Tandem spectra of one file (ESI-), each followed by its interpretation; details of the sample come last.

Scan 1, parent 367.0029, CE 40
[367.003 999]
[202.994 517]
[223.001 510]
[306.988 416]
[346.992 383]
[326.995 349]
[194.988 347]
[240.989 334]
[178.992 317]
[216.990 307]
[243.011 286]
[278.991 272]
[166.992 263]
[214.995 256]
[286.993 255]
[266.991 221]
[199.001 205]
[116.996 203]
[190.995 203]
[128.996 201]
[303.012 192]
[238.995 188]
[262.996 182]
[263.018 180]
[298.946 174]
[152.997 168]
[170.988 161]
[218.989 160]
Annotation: Reads as metal adduct ion. The spectrum may be mixed. tR 357 s.

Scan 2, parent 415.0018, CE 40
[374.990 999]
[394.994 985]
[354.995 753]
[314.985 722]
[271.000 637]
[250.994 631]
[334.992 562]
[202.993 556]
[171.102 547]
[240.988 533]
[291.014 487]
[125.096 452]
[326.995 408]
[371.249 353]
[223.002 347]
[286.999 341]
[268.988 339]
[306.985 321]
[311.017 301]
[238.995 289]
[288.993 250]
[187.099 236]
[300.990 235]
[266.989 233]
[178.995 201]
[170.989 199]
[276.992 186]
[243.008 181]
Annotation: Losses from the precursor: HF to 394.994. The spectrum may be mixed. tR 374 s.

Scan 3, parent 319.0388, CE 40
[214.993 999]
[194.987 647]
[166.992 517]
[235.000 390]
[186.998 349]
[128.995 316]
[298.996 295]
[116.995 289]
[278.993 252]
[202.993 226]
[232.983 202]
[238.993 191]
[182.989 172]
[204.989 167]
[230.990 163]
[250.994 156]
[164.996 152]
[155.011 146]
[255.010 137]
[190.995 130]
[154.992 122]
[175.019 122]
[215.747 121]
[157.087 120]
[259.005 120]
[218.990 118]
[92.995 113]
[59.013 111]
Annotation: No annotation. The spectrum may be mixed. tR 350 s.

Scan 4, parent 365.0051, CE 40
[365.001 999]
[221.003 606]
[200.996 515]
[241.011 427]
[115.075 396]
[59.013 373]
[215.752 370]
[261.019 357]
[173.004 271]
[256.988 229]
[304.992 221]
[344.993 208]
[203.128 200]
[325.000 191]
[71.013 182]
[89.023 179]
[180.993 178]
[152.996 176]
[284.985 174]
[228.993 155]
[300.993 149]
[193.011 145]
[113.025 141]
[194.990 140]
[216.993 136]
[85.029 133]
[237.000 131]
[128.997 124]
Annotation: Reads as metal adduct ion. The spectrum may be mixed. tR 350 s.

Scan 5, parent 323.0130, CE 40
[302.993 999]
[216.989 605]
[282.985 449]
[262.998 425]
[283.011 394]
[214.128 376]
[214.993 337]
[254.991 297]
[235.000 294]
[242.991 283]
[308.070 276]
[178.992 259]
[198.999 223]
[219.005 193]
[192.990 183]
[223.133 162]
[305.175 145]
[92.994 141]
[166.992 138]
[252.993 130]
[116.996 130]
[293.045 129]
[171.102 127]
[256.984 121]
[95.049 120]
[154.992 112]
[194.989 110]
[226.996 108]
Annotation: Unassigned. The spectrum may be mixed. tR 374 s.

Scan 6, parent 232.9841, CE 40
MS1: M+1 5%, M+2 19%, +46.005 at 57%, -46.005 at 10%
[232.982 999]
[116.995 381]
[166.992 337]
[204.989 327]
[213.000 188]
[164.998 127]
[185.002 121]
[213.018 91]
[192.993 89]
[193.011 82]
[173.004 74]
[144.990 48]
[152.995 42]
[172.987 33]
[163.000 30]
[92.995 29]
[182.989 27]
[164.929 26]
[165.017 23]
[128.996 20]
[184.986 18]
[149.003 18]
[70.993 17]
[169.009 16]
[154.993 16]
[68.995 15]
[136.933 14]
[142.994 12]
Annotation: Tentative composition C7F7O-. tR 361 s.

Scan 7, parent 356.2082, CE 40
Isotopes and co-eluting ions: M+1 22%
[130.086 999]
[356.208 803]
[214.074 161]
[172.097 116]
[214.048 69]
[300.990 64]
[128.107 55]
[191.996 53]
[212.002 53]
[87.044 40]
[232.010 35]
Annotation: Tentative formulas, best first: C18H30NO6- (43% of fragment height). Top candidate: [M-H]- of C18H31NO6. Under C18H30NO6-: fragments: 172.097 C8H14NO3-, 130.086 C6H12NO2-, 128.107 C7H14NO-. tR 349 s.

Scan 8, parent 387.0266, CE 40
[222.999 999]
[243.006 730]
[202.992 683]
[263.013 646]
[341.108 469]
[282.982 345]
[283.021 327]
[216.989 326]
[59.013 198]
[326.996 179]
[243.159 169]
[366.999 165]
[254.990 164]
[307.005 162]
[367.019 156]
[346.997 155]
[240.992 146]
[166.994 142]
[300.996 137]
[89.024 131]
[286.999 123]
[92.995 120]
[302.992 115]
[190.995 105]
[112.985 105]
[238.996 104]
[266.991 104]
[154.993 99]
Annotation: Reads as metal adduct ion. The spectrum may be mixed. tR 358 s.

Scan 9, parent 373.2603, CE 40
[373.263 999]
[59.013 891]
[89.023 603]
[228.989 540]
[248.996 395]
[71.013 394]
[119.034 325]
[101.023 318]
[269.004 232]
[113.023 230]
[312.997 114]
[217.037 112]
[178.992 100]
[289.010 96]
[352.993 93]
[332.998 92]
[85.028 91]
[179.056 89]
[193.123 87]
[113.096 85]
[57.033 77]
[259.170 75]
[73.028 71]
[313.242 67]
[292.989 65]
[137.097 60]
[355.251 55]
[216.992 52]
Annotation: No confident match or formula. The spectrum may be mixed. tR 354 s.

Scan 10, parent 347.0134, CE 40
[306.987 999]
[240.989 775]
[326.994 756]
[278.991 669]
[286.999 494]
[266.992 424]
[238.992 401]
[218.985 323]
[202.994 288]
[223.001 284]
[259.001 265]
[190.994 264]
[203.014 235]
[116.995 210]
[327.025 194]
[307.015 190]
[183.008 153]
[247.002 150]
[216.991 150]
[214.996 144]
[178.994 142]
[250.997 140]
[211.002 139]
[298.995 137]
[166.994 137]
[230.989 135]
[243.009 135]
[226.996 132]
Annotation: Reads as metal adduct ion. This scan alone may not settle the call. The spectrum may be mixed. tR 364 s.

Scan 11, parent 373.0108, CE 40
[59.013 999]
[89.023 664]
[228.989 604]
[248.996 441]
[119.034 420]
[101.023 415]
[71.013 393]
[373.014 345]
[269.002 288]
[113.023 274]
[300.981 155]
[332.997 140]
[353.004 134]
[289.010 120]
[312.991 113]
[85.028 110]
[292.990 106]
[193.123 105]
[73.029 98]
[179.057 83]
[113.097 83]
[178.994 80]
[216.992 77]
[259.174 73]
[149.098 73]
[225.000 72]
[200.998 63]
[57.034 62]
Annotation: Not annotated. The spectrum may be mixed. tR 354 s.

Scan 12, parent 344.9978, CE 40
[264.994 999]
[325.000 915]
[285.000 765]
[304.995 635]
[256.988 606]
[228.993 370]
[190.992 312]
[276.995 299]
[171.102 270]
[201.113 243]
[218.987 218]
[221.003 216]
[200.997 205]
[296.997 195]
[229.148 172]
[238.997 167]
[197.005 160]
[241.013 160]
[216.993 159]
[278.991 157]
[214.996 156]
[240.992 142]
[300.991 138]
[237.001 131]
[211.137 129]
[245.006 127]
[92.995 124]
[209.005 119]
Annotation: Unknown. The spectrum may be mixed. tR 366 s.

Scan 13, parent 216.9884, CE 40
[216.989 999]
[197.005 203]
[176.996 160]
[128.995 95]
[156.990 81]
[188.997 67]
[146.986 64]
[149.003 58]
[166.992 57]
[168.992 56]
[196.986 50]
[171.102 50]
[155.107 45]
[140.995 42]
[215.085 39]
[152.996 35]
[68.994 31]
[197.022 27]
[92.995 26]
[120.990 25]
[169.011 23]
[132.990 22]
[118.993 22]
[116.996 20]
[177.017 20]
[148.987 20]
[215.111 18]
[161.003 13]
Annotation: Unknown. The spectrum may be mixed. tR 346 s.

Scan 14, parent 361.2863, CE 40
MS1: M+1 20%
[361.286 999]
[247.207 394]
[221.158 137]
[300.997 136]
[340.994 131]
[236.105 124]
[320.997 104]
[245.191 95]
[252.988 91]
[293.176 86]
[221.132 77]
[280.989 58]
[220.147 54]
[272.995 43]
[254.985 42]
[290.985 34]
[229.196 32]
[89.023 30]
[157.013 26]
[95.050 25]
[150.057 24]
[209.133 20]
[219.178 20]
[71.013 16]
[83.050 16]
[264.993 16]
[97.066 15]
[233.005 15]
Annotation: Unassigned. tR 396 s.

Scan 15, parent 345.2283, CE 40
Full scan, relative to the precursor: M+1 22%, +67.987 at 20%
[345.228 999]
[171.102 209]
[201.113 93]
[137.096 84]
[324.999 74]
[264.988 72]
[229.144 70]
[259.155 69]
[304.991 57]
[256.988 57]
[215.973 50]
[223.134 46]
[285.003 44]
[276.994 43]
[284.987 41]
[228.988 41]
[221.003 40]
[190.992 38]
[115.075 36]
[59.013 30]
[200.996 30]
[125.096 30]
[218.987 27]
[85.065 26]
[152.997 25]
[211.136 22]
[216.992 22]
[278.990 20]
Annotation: No annotation. tR 360 s.

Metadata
Organism or sample type: Triticum aestivum
Mass spectrometer: Thermo Q Exactive HF-X Orbitrap
This injection: material: grain; method: negative polarity, C18; strain: Zhoumai 22; extract: 80% methanol; cultivar: ZM22; sample source: wheat grains
Study: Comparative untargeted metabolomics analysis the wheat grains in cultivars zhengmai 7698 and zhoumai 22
